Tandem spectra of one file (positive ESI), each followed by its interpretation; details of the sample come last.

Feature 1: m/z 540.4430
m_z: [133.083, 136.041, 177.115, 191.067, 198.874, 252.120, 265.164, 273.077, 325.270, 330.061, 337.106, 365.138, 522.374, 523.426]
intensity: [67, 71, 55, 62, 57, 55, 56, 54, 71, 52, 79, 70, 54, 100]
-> Ion formula probably C28H62NO8+. A better scan would help confirm this. Some main peaks are unassigned, so the spectrum may be mixed. RT = 452 s

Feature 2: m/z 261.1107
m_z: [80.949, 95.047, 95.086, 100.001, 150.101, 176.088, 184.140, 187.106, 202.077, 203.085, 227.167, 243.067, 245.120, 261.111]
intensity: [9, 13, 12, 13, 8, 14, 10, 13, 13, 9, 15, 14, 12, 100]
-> Ion formula probably C13H18NaO4+. This ion alone may not settle the call. RT = 453 s

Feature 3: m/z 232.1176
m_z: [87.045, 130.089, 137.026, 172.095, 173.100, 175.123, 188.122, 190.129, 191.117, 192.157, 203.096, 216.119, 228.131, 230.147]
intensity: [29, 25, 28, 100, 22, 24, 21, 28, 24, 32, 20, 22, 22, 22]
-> Losses from the precursor: C2H4O2 to 172.095. Fragments with one fitting formula: 87.045 C4H7O2+. Formula: undetermined. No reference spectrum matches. RT = 481 s

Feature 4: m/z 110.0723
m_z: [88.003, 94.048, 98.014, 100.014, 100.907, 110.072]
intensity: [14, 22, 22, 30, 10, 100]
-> Ion formula probably C5H8N3+. A better scan would help confirm this. RT = 496 s

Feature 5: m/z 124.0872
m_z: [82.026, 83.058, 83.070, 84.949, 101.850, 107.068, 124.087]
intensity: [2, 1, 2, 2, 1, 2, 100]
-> Ion formula probably C6H10N3+. RT = 500 s

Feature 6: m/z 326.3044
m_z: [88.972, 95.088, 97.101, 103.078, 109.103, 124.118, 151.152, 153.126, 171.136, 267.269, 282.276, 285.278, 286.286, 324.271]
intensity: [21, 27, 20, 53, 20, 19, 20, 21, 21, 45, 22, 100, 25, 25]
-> Ion formula probably C20H40NO2+. Some main peaks are unassigned, so the spectrum may be mixed. RT = 501 s

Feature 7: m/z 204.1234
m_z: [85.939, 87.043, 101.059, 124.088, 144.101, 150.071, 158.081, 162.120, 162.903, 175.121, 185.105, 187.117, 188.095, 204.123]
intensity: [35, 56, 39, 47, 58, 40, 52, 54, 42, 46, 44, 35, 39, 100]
ion: [null, "C4H7O2+", "C5H9O2+", null, "C7H14NO2+ (C2H4O2 lost)", null, "C7H12NO3+ (C2H6O lost)", null, null, null, null, null, null, "C9H18NO4+ precursor"]
-> Ion formula probably C9H18NO4+. RT = 506 s

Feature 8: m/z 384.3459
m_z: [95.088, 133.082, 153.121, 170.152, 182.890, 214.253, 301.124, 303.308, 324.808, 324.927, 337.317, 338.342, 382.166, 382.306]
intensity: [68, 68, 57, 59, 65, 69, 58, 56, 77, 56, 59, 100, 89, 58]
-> Ion formula probably C23H46NO3+. A better scan would help confirm this. Some main peaks are unassigned, so the spectrum may be mixed. RT = 520 s

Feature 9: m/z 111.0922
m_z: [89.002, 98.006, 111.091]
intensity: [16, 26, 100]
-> Composition C6H11N2+; not identified further. A better scan would help confirm this. RT = 533 s

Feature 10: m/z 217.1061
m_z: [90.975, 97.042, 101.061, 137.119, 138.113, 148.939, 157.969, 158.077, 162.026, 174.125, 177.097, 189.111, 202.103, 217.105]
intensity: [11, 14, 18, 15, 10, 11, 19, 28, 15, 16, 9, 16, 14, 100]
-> Losses from the precursor: CO to 189.111. Formula: undetermined. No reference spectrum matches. RT = 551 s

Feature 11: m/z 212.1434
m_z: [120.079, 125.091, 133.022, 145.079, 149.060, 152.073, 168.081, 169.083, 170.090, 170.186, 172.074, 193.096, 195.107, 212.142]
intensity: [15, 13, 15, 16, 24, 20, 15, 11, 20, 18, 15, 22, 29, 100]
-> Ion formula probably C15H18N+. A better scan would help confirm this. RT = 562 s

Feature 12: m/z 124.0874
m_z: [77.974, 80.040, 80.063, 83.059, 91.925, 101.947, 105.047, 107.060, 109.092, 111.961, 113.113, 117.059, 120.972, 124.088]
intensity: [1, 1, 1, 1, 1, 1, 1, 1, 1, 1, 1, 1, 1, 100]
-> Ion formula probably C6H10N3+. RT = 571 s

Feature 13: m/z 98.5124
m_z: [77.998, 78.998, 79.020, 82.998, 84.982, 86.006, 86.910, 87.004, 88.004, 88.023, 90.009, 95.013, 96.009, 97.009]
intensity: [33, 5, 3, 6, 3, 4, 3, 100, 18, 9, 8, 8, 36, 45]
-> Formula: undetermined. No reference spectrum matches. RT = 600 s

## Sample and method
Species: Homo sapiens
Instrument: maXis (Bruker Daltonics maXis series)
Study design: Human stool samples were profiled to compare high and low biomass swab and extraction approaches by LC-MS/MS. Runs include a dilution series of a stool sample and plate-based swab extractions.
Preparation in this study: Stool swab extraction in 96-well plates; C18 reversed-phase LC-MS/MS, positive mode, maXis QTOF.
Material: human stool
Study: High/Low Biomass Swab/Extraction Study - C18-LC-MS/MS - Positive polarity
